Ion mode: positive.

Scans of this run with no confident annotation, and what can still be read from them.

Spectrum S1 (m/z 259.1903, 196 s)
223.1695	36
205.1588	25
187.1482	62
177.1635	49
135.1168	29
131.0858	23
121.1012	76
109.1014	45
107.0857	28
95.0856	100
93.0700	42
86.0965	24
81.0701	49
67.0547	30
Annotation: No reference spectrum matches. No confident formula. Neutral losses: 2 H2O to 223.1695, 3 H2O to 205.1588. Small ions: 109.1014 C8H13+, 95.0856 C7H11+, 86.0965 C5H12N+, 81.0701 C6H9+, 67.0547 C5H7+.

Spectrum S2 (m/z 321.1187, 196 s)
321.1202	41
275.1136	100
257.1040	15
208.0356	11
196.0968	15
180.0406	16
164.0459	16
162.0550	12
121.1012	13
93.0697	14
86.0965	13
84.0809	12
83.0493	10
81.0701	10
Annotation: Likely formula C14H16N4O5 ([M+H]+, ion C14H17N4O5+). Class: Carboxylic acids and derivatives. Confidence 0.83.
Assigned peaks: 321.1202 = C14H17N4O5+ (precursor) | 275.1136 = C13H15N4O3+ (CH2O2 lost) | 257.1040 = C13H13N4O2+ (CH2O2 + H2O lost) | 208.0356 = C8H6N3O4+ | 196.0968 = C10H14NO3+ | 180.0406 = C7H6N3O3+ | 164.0459 = C7H6N3O2+ | 162.0550 = C9H8NO2+ | 121.1012 = C9H13+ | 93.0697 = C7H9+ | 86.0965 = C5H12N+ | 84.0809 = C5H10N+ | 83.0493 = C5H7O+ | 81.0701 = C6H9+

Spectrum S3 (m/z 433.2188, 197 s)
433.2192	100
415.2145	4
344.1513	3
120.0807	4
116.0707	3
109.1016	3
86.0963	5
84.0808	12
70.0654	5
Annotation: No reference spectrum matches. Formula candidates: C19H33N2O9+ (score 0.26, explains 88%). Small ions: 120.0807 C8H10N+, 116.0707 C5H10NO2+, 109.1016 C8H13+, 86.0963 C5H12N+, 84.0808 C5H10N+, 70.0654 C4H8N+.

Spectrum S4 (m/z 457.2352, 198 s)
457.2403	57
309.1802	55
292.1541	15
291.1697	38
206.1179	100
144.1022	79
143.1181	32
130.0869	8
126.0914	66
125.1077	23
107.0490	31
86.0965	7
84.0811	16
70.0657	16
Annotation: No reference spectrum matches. Formula candidates: C25H33N2O6+ (score 0.10, explains 97%). Small ions: 144.1022 C7H14NO2+, 143.1181 C7H15N2O+, 130.0869 C6H12NO2+, 126.0914 C7H12NO+, 125.1077 C7H13N2+, 86.0965 C5H12N+, 84.0811 C5H10N+, 70.0657 C4H8N+.

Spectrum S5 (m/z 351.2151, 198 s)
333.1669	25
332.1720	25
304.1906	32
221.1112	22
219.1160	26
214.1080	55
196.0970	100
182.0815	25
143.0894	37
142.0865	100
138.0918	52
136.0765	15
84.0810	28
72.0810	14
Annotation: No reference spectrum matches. No confident formula. Small ions: 142.0865 C7H12NO2+, 138.0918 C8H12NO+, 136.0765 C8H10NO+, 84.0810 C5H10N+, 72.0810 C4H10N+.

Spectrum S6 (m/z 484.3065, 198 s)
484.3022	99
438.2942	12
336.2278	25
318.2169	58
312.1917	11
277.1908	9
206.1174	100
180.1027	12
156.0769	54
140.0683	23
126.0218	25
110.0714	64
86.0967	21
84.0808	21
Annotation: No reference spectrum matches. No confident formula. Small ions: 156.0769 C6H10N3O2+, 110.0714 C5H8N3+, 86.0967 C5H12N+, 84.0808 C5H10N+.

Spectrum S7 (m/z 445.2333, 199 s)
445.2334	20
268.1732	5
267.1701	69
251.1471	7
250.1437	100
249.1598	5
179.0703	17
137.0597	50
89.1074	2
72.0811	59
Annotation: [M+H]+ of C24H32N2O6; best candidate, uncertain: JBIR-94, COc1cc(CCC(=O)NCCCCNC(=O)CCc2ccc(O)c(OC)c2)ccc1O. Class: Phenols. Confidence 0.70.
Assigned peaks: 445.2334 = C24H33N2O6+ (precursor) | 267.1701 = C14H23N2O3+ | 250.1437 = C14H20NO3+ | 249.1598 = C14H21N2O2+ | 179.0703 = C10H11O3+ | 137.0597 = C8H9O2+ | 72.0811 = C4H10N+
Structure candidates for C24H32N2O6 [M+H]+, most likely first: 0.70 JBIR-94, COc1cc(CCC(=O)NCCCCNC(=O)CCc2ccc(O)c(OC)c2)ccc1O | 0.30 other

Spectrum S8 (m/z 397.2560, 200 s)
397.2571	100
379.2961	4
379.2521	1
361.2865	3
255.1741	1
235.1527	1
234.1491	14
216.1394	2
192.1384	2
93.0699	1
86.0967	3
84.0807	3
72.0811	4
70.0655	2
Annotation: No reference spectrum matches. No confident formula. Small ions: 93.0699 C7H9+, 86.0967 C5H12N+, 84.0807 C5H10N+, 72.0811 C4H10N+, 70.0655 C4H8N+.
